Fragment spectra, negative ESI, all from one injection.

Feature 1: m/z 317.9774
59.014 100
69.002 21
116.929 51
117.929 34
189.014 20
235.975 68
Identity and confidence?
Likely inorganic or metal-containing ion. Observed at 4.7 min. Energy setting: 40.

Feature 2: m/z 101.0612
57.035 6 C3H5O- (loss of C2H4O)
73.098 4
101.061 100 C5H9O2- (precursor)
Best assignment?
Likely formula C5H10O2 ([M-H]-, ion C5H9O2-). A better scan would help confirm this. The spectrum may be mixed. Observed at 4.8 min. Energy setting: 40.
Structure candidates for C5H10O2 [M-H]-, most likely first: isovalerate, CC(C)CC(=O)O (10%); 2-methylbutanoate, CCC(C)C(=O)O (3%); Pivalic acid, CC(C)(C)C(=O)O (3%); other (84%)

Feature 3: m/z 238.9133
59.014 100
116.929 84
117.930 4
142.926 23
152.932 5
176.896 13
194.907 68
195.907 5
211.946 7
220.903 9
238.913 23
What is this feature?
Likely inorganic or metal-containing ion. Observed at 4.7 min. Energy setting: 40.

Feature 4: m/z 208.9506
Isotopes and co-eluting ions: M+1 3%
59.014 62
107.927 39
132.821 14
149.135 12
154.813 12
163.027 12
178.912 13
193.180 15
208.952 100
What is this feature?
Likely inorganic or metal-containing ion. A better scan would help confirm this. Observed at 4.8 min. Energy setting: 40.

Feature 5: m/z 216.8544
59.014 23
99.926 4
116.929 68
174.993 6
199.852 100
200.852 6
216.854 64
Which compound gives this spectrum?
Likely inorganic or metal-containing ion. Observed at 4.7 min. Energy setting: 40.

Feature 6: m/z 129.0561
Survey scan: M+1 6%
76.811 96
111.045 100 C6H7O2- (loss of H2O)
Annotation?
Ion formula C6H9O3-; adduct and structure open. A better scan would help confirm this. Observed at 4.9 min. Energy setting: 40.

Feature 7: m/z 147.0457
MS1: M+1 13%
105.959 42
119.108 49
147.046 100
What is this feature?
Ion formula C9H7O2-; adduct and structure open. A better scan would help confirm this. Observed at 4.7 min. Energy setting: 40.

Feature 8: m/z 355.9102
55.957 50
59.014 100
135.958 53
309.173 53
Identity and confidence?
Likely inorganic or metal-containing ion. A better scan would help confirm this. Observed at 4.8 min. Energy setting: 40.

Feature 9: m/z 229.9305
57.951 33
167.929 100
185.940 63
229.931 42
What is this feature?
Likely inorganic or metal-containing ion. A better scan would help confirm this. Observed at 4.9 min. Energy setting: 40.

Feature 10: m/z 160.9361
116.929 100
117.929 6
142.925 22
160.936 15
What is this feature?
Likely inorganic or metal-containing ion. Observed at 4.7 min. Energy setting: 40.

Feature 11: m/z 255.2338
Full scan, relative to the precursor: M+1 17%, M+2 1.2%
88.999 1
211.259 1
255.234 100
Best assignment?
Best ion formula, uncertain: C16H31O2-. A better scan would help confirm this. Observed at 4.9 min. Energy setting: 40.

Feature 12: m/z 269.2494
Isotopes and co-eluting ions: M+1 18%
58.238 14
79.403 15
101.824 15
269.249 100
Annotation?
Best ion formula, uncertain: C17H33O2-. A better scan would help confirm this. Observed at 4.7 min. Energy setting: 40.

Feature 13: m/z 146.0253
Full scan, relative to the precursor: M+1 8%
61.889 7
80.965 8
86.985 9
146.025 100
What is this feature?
Best ion formula, uncertain: C8H4NO2-. Observed at 4.9 min. Energy setting: 40.

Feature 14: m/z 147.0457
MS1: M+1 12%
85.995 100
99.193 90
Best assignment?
Best ion formula, uncertain: C9H7O2-. A better scan would help confirm this. Some main peaks are unassigned, so the spectrum may be mixed. Observed at 4.9 min. Energy setting: 40.

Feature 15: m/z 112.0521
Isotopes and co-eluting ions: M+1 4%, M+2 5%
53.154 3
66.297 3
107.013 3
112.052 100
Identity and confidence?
Best ion formula, uncertain: C4H6N3O-. A better scan would help confirm this. Observed at 4.9 min. Energy setting: 40.

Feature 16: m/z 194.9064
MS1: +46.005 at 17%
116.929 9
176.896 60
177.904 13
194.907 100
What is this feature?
Likely inorganic or metal-containing ion. Observed at 4.7 min. Energy setting: 40.

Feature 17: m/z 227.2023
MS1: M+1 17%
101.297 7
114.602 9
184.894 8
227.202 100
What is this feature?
Best ion formula, uncertain: C14H27O2-. A better scan would help confirm this. Observed at 4.9 min. Energy setting: 40.

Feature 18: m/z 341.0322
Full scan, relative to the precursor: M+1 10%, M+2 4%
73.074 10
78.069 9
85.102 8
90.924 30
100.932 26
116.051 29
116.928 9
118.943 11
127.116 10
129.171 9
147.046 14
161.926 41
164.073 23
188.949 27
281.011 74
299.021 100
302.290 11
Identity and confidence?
Losses from the precursor: C2H2O to 299.021, C2H4O2 to 281.011. No formula scored well. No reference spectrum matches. Observed at 4.8 min. Energy setting: 40.

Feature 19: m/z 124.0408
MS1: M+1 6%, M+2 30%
65.828 14
66.035 44 C4H4N- (loss of C2H2O2)
87.202 15
94.030 100 C5H4NO- (loss of CH2O)
117.677 18
124.041 63 C6H6NO2- (precursor)
What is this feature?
Ion formula C6H6NO2-; adduct and structure open. Class: Organooxygen compounds. Observed at 4.7 min. Energy setting: 40.

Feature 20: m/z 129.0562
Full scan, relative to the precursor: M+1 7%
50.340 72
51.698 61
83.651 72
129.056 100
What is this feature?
Ion formula C6H9O3-; adduct and structure open. A better scan would help confirm this. Some main peaks are unassigned, so the spectrum may be mixed. Observed at 4.7 min. Energy setting: 40.

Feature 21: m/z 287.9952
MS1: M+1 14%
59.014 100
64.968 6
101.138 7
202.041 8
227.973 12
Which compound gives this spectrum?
Losses from the precursor: C2H4O2 to 227.973. No formula scored well. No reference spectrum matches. Observed at 4.6 min. Energy setting: 40.

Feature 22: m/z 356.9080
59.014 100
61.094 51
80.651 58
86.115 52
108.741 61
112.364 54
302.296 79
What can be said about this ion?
Likely inorganic or metal-containing ion. A better scan would help confirm this. Observed at 4.6 min. Energy setting: 40.

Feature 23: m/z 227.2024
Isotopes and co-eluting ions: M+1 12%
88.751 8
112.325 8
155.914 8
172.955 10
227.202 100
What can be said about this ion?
Best ion formula, uncertain: C14H27O2-. A better scan would help confirm this. Observed at 4.7 min. Energy setting: 40.

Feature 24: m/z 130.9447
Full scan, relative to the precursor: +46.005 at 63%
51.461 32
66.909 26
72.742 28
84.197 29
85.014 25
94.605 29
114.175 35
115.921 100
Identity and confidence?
Likely inorganic or metal-containing ion. A better scan would help confirm this. Observed at 4.8 min. Energy setting: 40.

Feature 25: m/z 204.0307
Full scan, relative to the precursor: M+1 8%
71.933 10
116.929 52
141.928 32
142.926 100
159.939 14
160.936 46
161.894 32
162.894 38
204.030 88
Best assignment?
Likely inorganic or metal-containing ion. Observed at 4.7 min. Energy setting: 40.

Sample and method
Sample origin: Mus musculus
Instrument: Thermo Q Exactive HF hybrid Orbitrap
Genotype: FMR1 knockout
Material: anterior cingulate cortex
Sample metadata: treatment: KO; sample source: Anterior Cingulate Cortex
Data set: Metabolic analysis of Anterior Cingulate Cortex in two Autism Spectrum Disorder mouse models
